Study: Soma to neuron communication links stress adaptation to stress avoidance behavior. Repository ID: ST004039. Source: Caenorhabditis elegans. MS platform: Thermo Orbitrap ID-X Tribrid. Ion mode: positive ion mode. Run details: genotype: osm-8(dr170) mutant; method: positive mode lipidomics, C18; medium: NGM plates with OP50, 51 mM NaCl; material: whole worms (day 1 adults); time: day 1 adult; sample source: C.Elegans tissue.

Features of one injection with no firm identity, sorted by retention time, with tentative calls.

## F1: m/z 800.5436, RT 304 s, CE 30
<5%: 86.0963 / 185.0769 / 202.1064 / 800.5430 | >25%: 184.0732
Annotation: C43H79NO10P+; most likely C43H78NO10P as [M+H]+. No structure assigned.
Peaks:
- 800.5430 precursor
- 184.0732 C5H15NO4P+

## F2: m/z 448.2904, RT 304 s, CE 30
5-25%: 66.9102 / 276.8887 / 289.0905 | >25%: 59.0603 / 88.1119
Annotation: Small ions: 88.1119 C5H14N+, 59.0603 C2H7N2+.

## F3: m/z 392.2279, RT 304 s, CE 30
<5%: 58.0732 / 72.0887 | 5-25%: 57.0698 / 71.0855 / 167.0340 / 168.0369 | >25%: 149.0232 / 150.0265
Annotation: Tentative composition C18H34NO8+. Another ion of the same compound would help confirm this. The spectrum may be mixed.
Peaks:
- 167.0340 C8H7O4+
- 149.0232 C8H5O3+
- 71.0855 C5H11+
- 57.0698 C4H9+

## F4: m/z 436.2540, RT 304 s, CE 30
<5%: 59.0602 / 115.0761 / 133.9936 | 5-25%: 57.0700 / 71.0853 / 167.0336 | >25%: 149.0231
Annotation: Small ions: 71.0853 C5H11+, 57.0700 C4H9+. The spectrum may be mixed.

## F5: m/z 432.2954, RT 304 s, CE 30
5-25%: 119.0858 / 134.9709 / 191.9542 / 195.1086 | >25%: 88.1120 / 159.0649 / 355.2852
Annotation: Small ions: 159.0649 C7H11O4+, 119.0858 C9H11+, 88.1120 C5H14N+. The spectrum may be mixed.

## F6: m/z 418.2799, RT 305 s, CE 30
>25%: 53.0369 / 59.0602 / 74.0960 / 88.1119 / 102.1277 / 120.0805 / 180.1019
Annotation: Composition C21H40NO7+; not identified further. This scan alone may not settle the call. The spectrum may be mixed.
Peaks:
- 180.1019 C10H14NO2+
- 120.0805 C8H10N+
- 102.1277 C6H16N+
- 88.1119 C5H14N+
- 74.0960 C4H12N+

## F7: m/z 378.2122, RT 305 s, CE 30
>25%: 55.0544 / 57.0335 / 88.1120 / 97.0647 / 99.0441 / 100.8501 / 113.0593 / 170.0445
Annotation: Composition C17H32NO8+; not identified further. This scan alone may not settle the call.
Peaks:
- 170.0445 C7H8NO4+
- 113.0593 C6H9O2+
- 99.0441 C5H7O2+
- 97.0647 C6H9O+
- 57.0335 C3H5O+
- 55.0544 C4H7+

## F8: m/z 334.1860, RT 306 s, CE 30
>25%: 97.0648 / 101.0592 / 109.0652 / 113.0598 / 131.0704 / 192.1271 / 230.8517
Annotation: C15H28NO7+; most likely C15H24O7 as [M+NH4]+. No structure assigned.
Peaks:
- 131.0704 C6H11O3+
- 113.0598 C6H9O2+
- 109.0652 C7H9O+
- 101.0592 C5H9O2+
- 97.0648 C6H9O+

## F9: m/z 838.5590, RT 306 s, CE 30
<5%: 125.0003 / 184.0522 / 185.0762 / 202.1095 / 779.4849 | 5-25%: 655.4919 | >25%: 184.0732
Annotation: [M+H]+ of C46H80NO10P; a weak lead is CCCCCCCCC=CCC=CC=CC(O)CCCC(=O)OCC(COP(=O)([O-])OCC[N+](C)(C)C)OC(=O)CCCCCCCCc1oc(CCC)c(C)c1C or something close to it.
Peaks:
- 655.4919 C41H67O6+ (loss of C5H14NO4P)
- 184.0732 C5H15NO4P+

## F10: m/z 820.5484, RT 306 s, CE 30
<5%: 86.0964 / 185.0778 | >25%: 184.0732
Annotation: Probably PC 38:7;O, C46H78NO9P, as [M+H]+.
Peaks:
- 184.0732 C5H15NO4P+

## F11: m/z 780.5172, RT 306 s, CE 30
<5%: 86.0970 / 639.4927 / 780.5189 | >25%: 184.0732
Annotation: Tentative composition C43H75NO9P+.
Peaks:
- 780.5189 precursor
- 184.0732 C5H15NO4P+

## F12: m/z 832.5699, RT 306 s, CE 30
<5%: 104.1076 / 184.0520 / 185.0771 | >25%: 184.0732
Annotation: Tentative composition C44H83NO11P+. This scan alone may not settle the call.
Possible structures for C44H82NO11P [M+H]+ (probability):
- 13% p-isopgf2-pc, CCCCCCCCCCCCCCCC(=O)OCC(COP(=O)([O-])OCC[N+](C)(C)C)OC(=O)CCCC=CCC1C(O)CC(O)C1C=CC(O)CCCCC
- 87% something else
Peaks:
- 184.0732 C5H15NO4P+

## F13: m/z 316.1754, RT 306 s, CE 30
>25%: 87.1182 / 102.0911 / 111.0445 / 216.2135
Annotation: Tentative composition C15H26NO6+. The spectrum may be mixed.
Peaks:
- 111.0445 C6H7O2+
- 102.0911 C5H12NO+

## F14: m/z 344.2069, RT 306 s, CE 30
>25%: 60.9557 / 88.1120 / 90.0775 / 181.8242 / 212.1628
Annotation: Tentative composition C17H30NO6+. Another ion of the same compound would help confirm this. The spectrum may be mixed.

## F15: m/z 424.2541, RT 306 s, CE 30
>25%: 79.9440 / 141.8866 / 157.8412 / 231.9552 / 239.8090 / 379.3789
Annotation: Tentative composition C19H38NO9+. Another ion of the same compound would help confirm this. Much of the strong signal is not assigned to this ion.

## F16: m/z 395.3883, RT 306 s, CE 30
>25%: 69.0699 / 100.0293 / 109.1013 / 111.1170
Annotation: Tentative composition C26H51O2+.
Possible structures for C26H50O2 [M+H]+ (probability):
- 18% [(Z)-octadec-9-enyl] octanoate, CCCCCCCCC=CCCCCCCCCOC(=O)CCCCCCC
- 8% 26-Hexacosanolide, O=C1CCCCCCCCCCCCCCCCCCCCCCCCCO1
- 8% Myristoleyl laurate, CCCCC=CCCCCCCCCOC(=O)CCCCCCCCCCC
- 66% something else
Peaks:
- 111.1170 C8H15+
- 109.1013 C8H13+
- 69.0699 C5H9+

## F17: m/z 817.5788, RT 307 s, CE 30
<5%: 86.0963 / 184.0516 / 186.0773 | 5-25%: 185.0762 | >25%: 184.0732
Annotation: Probably PC 36:3;O2, C44H82NO10P, as [M+H]+. The selected precursor is its M+1 isotope peak.

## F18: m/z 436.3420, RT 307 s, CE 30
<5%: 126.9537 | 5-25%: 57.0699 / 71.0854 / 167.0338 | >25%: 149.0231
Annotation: C26H46NO4+; most likely C26H42O4 as [M+NH4]+. No structure assigned.
Possible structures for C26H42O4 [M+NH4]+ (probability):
- 11% Dinonyl phthalate, CCCCCCCCCOC(=O)c1ccccc1C(=O)OCCCCCCCCC
- 5% Octyl decyl phthalate, CCCCCCCCCCOC(=O)c1ccccc1C(=O)OCCCCCCCC
- 4% 1-O-heptyl 2-O-undecyl benzene-1,2-dicarboxylate, CCCCCCCCCCCOC(=O)c1ccccc1C(=O)OCCCCCCC
- 3% bis(2-ethylheptyl) benzene-1,2-dicarboxylate, CCCCCC(CC)COC(=O)c1ccccc1C(=O)OCC(CC)CCCCC
- 77% something else
Peaks:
- 167.0338 C8H7O4+
- 149.0231 C8H5O3+
- 71.0854 C5H11+
- 57.0699 C4H9+

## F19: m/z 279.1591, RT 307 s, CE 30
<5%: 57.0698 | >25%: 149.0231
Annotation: C16H23O4+; most likely C16H22O4 as [M+H]+. No structure assigned. Likely class: Benzene and substituted derivatives.
Possible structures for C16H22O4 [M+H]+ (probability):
- 32% Dibutyl phthalate, CCCCOC(=O)c1ccccc1C(=O)OCCCC
- 5% Butyl isobutyl phthalate, CCCCOC(=O)c1ccccc1C(=O)OCC(C)C
- 4% Octyl hydrogen phthalate, CCCCCCCCOC(=O)c1ccccc1C(=O)O
- 59% something else
Peaks:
- 149.0231 C8H5O3+ (loss of C8H18O)
